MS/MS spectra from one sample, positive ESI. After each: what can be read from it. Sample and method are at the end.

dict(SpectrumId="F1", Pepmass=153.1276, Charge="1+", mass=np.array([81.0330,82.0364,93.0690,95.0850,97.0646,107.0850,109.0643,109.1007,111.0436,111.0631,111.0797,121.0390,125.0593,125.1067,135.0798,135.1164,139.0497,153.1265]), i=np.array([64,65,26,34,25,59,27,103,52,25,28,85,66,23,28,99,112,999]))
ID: The ion is C10H17O+. RT 2.1 min.

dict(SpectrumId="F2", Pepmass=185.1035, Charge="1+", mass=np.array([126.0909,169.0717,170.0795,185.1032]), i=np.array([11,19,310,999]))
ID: C7H13N4O2+; most likely C7H12N4O2 as [M+H]+. No structure assigned. RT 1.1 min.
Possible structures for C7H12N4O2 [M+H]+ (probability): 13% 6-amino-5-(dimethylamino)-1-methylpyrimidine-2,4-dione, CN(C)c1c(N)n(C)c(=O)[nH]c1=O; 3% 6-amino-1,3-dimethyl-5-(methylamino)pyrimidine-2,4-dione, CNc1c(N)n(C)c(=O)n(C)c1=O; 84% none of these
Peaks: 169.0717 C6H9N4O2+ loss of CH4; 170.0795 C6H10N4O2+•; 185.1032 C7H13N4O2+ (precursor)

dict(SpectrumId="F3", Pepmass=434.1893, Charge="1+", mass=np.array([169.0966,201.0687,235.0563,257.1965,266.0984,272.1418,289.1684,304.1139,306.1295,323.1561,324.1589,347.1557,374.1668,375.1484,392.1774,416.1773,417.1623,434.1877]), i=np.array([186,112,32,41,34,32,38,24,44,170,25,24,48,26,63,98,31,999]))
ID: Candidate ion formulas, none certain: C25H28N3O2S+ (88% of fragment height). Top candidate: [M+H]+ of C25H27N3O2S. Under C25H28N3O2S+: assigned ions: 417.1623 C25H25N2O2S+, 416.1773 C25H26N3OS+, 392.1774 C23H26N3OS+, 374.1668 C23H24N3S+, 347.1557 C22H23N2S+, 323.1561 C20H23N2S+, 306.1295 C20H20NS+, 304.1139 C20H18NS+, 289.1684 C20H21N2+, 266.0984 C17H16NS+, 235.0563 C16H11S+, 169.0966 C8H13N2O2+. Precursor loses H2O to 416.1773, C2H2O to 392.1774, C2H4O2 to 374.1668. RT 1.6 min.

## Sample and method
Source given for the study: environmental samples
Acquired on: LTQ Orbitrap Elite
Material: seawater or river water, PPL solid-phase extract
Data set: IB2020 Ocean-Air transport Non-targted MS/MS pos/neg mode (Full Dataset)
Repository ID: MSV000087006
